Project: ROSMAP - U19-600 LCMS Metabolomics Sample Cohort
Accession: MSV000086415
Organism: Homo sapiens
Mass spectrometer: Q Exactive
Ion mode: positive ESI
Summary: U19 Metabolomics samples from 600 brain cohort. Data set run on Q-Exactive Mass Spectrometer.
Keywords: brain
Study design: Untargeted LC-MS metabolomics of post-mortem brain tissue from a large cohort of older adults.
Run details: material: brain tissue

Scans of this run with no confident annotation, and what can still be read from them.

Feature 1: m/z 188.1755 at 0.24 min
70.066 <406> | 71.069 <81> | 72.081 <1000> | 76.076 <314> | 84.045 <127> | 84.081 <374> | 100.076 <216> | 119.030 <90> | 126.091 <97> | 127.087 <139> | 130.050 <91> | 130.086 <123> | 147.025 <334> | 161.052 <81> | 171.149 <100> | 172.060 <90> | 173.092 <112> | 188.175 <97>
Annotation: Tentatively N1-Acetylspermidine, CC(=O)NCCCNCCCCN or a related isomer (C9H21N3O, [M+H]+).
Fragment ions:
188.175 precursor
171.149 C9H19N2O+
100.076 C5H10NO+
84.081 C5H10N+
84.045 C4H6NO+
76.076 C3H10NO+
72.081 C4H10N+
70.066 C4H8N+
Candidates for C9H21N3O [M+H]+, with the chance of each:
N1-Acetylspermidine, CC(=O)NCCCNCCCCN, p=0.18
other, p=0.82

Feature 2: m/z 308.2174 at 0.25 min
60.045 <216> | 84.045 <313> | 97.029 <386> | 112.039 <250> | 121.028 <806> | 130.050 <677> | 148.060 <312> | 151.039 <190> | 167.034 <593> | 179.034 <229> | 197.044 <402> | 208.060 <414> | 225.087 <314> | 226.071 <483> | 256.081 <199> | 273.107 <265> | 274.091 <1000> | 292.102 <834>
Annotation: Fragments with one fitting formula: 148.060 C5H10NO4+, 97.029 C5H5O2+, 84.045 C4H6NO+. No formula scored well. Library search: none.

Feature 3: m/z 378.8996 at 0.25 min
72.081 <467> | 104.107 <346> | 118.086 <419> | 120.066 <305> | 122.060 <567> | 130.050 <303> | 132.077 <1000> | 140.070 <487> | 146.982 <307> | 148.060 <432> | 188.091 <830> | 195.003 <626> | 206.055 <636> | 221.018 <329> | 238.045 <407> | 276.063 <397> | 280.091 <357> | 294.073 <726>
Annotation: Fragments with one fitting formula: 148.060 C5H10NO4+, 140.070 C7H10NO2+, 130.050 C5H8NO3+, 122.060 C7H8NO+, 120.066 C4H10NO3+, 118.086 C5H12NO2+, 104.107 C5H14NO+. No formula scored well. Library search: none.

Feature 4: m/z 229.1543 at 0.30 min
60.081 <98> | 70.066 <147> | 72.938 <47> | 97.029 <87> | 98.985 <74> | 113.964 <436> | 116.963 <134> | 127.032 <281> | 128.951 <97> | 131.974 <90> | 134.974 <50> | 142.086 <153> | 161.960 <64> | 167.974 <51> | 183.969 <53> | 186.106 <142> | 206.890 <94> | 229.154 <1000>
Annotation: Ion formula probably C11H21N2O3+. This scan alone may not settle the call.

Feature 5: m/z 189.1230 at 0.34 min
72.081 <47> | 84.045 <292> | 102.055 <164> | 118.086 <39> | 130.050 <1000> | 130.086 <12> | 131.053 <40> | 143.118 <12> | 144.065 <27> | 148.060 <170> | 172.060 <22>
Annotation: C8H17N2O3+; most likely C8H16N2O3 as [M+H]+. No structure assigned. Likely class: Carboxylic acids and derivatives.
Fragment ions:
130.050 C5H8NO3+
102.055 C4H8NO2+
84.045 C4H6NO+
72.081 C4H10N+
Candidates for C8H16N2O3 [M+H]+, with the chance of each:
propan-2-yl (2S)-2,5-diamino-5-oxopentanoate, CC(C)OC(=O)C(N)CCC(N)=O, p=0.17
other, p=0.83

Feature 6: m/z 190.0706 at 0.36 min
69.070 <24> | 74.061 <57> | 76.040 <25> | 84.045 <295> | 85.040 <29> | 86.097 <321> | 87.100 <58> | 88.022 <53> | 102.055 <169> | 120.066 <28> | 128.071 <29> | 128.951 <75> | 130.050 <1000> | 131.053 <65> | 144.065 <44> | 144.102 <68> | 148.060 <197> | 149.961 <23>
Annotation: Tentatively N-acetyl-dl-glutamic acid, CC(=O)NC(CCC(=O)O)C(=O)O (C7H11NO5, [M+H]+). Likely class: Carboxylic acids and derivatives.
Fragment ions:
148.060 C5H10NO4+
144.065 C6H10NO3+
130.050 C5H8NO3+
102.055 C4H8NO2+
84.045 C4H6NO+
74.061 C3H8NO+
Candidates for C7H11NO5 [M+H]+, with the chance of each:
N-acetyl-dl-glutamic acid, CC(=O)NC(CCC(=O)O)C(=O)O, p=0.61
other, p=0.39

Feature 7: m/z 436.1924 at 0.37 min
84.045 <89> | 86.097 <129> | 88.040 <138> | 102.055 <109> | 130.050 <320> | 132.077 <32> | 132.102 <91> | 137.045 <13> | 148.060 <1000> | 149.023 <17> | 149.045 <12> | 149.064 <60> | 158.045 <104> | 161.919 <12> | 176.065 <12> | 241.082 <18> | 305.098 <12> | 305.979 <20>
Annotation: Fragments with one fitting formula: 158.045 C6H8NO4+, 148.060 C5H10NO4+, 132.102 C6H14NO2+, 130.050 C5H8NO3+, 102.055 C4H8NO2+, 88.040 C3H6NO2+, 86.097 C5H12N+, 84.045 C4H6NO+. No formula scored well. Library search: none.

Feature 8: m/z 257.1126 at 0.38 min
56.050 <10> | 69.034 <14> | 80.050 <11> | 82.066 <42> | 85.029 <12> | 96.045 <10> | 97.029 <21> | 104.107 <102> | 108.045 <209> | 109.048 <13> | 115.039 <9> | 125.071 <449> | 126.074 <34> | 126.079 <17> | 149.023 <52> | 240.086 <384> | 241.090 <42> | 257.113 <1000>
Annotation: Tentatively 1-(beta-Ribofuranosyl)-1,4-dihydronicotinamide, NC(=O)C1=CN(C2OC(CO)C(O)C2O)C=CC1 (C11H16N2O5, [M+H]+). Likely class: Organooxygen compounds.
Fragment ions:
257.113 precursor
240.086 C11H14NO5+
149.023 C8H5O3+
125.071 C6H9N2O+
108.045 C6H6NO+
104.107 C5H14NO+
97.029 C5H5O2+
82.066 C5H8N+
Candidates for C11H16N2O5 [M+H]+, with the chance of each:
1-(beta-Ribofuranosyl)-1,4-dihydronicotinamide, NC(=O)C1=CN(C2OC(CO)C(O)C2O)C=CC1, p=0.53
O=C(NC1OC(CO)C(O)C1O)C1=CN=CCC1, p=0.04
other, p=0.43

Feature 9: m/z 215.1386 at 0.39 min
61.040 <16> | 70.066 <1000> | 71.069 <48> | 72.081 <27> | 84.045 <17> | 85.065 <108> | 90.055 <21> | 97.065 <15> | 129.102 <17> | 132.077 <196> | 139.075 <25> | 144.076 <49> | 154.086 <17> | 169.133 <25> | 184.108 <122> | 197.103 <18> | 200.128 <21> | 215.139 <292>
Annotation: Tentatively H-Pro-Val-OH, CC(C)C(NC(=O)C1CCCN1)C(=O)O or a related isomer (C10H18N2O3, [M+H]+). Likely class: Carboxylic acids and derivatives.
Fragment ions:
215.139 precursor
85.065 C5H9O+
70.066 C4H8N+
Candidates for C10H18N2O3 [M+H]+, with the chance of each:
H-Pro-Val-OH, CC(C)C(NC(=O)C1CCCN1)C(=O)O, p=0.52
other, p=0.48

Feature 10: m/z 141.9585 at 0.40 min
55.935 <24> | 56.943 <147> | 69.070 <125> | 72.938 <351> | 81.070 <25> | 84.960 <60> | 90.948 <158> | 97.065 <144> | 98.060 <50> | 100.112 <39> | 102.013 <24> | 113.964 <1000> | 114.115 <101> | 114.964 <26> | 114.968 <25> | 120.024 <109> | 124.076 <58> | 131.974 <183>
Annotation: Reads as inorganic or metal-containing ion.

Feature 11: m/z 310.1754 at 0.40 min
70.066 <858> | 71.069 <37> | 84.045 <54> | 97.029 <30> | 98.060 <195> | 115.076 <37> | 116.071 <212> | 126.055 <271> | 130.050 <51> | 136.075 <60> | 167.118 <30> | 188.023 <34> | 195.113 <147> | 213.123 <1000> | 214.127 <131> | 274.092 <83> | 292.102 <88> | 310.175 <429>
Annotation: [M+H]+ of C15H23N3O4; probably Pro-Pro-Pro, O=C(O)C1CCCN1C(=O)C1CCCN1C(=O)C1CCCN1 or a near isomer. Likely class: Polypeptides.
Fragment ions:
310.175 precursor
213.123 C10H17N2O3+
195.113 C10H15N2O2+
136.075 C8H10NO+
130.050 C5H8NO3+
126.055 C6H8NO2+
116.071 C5H10NO2+
98.060 C5H8NO+
84.045 C4H6NO+
70.066 C4H8N+
Candidates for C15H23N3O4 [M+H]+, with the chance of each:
Pro-Pro-Pro, O=C(O)C1CCCN1C(=O)C1CCCN1C(=O)C1CCCN1, p=0.77
other, p=0.23

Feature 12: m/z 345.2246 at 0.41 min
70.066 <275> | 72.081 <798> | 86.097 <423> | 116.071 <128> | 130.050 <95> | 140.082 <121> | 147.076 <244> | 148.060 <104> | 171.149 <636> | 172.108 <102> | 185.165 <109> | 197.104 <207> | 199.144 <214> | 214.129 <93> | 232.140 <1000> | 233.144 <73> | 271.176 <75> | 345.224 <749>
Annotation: Fragments with one fitting formula: 172.108 C7H14N3O2+, 171.149 C9H19N2O+, 140.082 C6H10N3O+, 130.050 C5H8NO3+, 116.071 C5H10NO2+, 86.097 C5H12N+. No formula scored well. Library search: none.

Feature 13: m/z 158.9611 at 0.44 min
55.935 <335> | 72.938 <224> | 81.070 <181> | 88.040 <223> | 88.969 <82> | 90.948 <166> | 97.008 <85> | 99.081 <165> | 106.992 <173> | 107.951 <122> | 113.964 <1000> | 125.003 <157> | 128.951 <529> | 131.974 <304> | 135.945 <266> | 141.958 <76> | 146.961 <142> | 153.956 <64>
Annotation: Reads as inorganic or metal-containing ion.

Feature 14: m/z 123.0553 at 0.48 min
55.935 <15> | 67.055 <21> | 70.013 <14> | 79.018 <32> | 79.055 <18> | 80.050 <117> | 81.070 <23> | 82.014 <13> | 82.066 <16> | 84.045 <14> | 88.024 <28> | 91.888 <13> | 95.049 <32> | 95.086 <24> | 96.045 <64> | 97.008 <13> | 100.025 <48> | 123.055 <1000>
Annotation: Tentatively Nicotinamide, NC(=O)c1cccnc1 (C6H6N2O, [M+H]+).

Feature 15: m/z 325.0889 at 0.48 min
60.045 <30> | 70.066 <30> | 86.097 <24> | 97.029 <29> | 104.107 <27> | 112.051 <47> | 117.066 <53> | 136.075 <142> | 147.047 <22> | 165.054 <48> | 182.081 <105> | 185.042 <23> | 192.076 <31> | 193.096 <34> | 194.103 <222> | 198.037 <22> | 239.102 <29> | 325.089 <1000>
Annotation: Fragments with one fitting formula: 136.075 C8H10NO+, 117.066 C4H9N2O2+, 112.051 C4H6N3O+, 104.107 C5H14NO+, 97.029 C5H5O2+, 86.097 C5H12N+. No formula scored well. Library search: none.
